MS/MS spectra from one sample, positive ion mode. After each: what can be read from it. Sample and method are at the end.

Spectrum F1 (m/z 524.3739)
major, >50% at m/z 184.0770 [C12H10NO+].
moderate, 10-50% at m/z 104.1111 524.3719 [C26H55NO7P+ precursor].
minor, <10% at m/z 86.0996 125.0031 185.0800 258.1117 [C8H21NO6P+] 341.3088 [C21H41O3+ loss of C5H14NO4P] 342.3105 489.3257 506.3582.
Which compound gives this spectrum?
Ion formula C26H55NO7P+; adduct and structure open. Likely class: Glycerophospholipids. This scan alone may not settle the call. Observed at 7.4 min.

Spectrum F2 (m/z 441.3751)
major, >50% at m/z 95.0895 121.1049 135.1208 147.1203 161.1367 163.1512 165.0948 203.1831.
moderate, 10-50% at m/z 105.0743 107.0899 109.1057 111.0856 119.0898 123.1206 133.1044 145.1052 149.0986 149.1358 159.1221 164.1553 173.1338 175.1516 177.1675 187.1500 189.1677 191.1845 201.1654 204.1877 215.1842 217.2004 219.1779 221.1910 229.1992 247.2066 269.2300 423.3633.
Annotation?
Ion formula C30H49O2+; adduct and structure open. This scan alone may not settle the call. Some main peaks are unassigned, so the spectrum may be mixed. Observed at 7.6 min.

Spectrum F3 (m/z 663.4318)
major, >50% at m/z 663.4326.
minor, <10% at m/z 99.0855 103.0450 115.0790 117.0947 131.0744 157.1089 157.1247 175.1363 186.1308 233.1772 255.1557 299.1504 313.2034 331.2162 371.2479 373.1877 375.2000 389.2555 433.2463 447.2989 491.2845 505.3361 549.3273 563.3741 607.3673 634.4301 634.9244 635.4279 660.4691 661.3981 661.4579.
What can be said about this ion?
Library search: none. Formula: undetermined. Neutral losses: C4H8 to 607.3673. Observed at 8.2 min.

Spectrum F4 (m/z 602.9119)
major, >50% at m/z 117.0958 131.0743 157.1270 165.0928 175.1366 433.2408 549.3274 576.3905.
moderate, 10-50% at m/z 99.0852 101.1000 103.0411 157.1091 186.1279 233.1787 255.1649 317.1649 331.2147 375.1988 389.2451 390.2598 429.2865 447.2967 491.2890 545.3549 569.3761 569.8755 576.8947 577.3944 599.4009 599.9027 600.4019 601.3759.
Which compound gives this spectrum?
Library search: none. Formula: undetermined. Observed at 7.8 min.

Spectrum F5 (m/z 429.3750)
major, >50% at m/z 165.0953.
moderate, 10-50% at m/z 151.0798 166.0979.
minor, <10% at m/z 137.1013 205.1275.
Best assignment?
Best ion formula, uncertain: C29H49O2+. This scan alone may not settle the call. Some main peaks are unassigned, so the spectrum may be mixed. Observed at 7.4 min.

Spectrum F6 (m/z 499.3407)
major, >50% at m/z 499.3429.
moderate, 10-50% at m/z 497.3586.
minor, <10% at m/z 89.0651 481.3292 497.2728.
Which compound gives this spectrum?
Best ion formula, uncertain: C29H48NaO5+. This scan alone may not settle the call. Observed at 8.1 min.

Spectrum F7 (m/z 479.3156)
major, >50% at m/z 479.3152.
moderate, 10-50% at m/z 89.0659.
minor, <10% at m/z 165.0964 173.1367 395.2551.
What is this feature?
Best ion formula, uncertain: C29H44NaO4+. This scan alone may not settle the call. Observed at 7.6 min.

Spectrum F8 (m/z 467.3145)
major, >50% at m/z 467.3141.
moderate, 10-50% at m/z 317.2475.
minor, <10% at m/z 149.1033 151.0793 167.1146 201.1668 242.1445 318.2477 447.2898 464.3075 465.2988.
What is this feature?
Best ion formula, uncertain: C28H44NaO4+. This scan alone may not settle the call. Observed at 7.2 min.

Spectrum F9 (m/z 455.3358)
major, >50% at m/z 455.3362 [C24H48NaO6+ precursor].
moderate, 10-50% at m/z 115.0402 [C5H7O3+].
minor, <10% at m/z 95.0894 107.0896 121.1028 [C9H13+] 151.0789 165.0940.
Best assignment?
Best ion formula, uncertain: C24H48NaO6+. Observed at 7.3 min.

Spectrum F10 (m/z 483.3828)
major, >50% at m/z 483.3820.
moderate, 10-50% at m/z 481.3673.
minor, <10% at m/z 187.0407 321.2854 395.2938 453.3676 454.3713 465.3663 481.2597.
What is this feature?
Best ion formula, uncertain: C30H52NaO3+. This scan alone may not settle the call. Observed at 8.1 min.

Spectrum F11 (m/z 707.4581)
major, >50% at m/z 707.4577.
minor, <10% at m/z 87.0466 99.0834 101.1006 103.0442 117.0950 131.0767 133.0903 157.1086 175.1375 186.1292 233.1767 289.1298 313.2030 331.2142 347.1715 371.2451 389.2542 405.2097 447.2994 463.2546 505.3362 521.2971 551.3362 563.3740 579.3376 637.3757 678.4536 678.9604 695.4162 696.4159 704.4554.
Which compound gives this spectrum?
Best ion formula, uncertain: C34H68NaO13+. This scan alone may not settle the call. Observed at 8.1 min.

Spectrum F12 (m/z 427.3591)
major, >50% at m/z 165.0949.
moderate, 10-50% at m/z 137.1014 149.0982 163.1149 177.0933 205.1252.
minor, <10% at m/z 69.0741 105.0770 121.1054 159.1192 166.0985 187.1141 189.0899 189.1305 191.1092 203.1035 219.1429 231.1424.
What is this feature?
Best ion formula, uncertain: C29H47O2+. This scan alone may not settle the call. Some main peaks are unassigned, so the spectrum may be mixed. Observed at 8.3 min.

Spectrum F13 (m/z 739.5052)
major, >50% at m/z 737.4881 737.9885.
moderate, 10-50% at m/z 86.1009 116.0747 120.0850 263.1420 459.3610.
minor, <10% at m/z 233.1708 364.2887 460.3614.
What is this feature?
Ion formula C42H67N4O7+; adduct and structure open. This scan alone may not settle the call. Observed at 7.9 min.

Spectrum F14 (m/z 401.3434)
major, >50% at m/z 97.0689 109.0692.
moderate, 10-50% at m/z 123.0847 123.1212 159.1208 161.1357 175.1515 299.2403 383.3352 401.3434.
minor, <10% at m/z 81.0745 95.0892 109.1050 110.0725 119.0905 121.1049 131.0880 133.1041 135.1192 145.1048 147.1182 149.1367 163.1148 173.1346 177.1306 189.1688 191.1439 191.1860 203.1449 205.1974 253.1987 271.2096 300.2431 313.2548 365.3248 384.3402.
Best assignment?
C27H45O2+; most likely C27H44O2 as [M+H]+. No structure assigned. Some main peaks are unassigned, so the spectrum may be mixed. Observed at 8.2 min.

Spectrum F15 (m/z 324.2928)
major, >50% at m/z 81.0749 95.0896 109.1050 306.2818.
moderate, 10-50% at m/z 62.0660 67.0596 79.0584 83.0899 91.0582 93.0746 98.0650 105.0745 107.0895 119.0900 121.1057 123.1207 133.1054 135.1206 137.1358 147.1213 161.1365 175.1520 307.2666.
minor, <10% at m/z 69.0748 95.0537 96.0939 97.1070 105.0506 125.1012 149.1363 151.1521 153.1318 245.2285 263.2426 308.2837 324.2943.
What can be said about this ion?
Best ion formula, uncertain: C20H38NO2+. This scan alone may not settle the call. Some main peaks are unassigned, so the spectrum may be mixed. Observed at 7.3 min.

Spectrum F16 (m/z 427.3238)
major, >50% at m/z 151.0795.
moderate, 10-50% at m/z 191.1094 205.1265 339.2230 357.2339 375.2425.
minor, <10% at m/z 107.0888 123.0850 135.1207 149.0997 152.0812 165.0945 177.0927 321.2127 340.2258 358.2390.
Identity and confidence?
Best ion formula, uncertain: C28H43O3+. Some main peaks are unassigned, so the spectrum may be mixed. Observed at 7.2 min.

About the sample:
Organism or sample type: Mus musculus
Acquired on: impact
Infection phase: post
Extract: 50% methanol
Material: feces
Latitude and longitude as deposited: 32.84 N, 117.26 W
Health: healthy
Time: day 17 post-infection
Method: LC-MS C18 positive ESI, maXis Impact
Treatment: uninfected control
Keywords: Chagas, fecal, Trypanosoma cruzi
MassIVE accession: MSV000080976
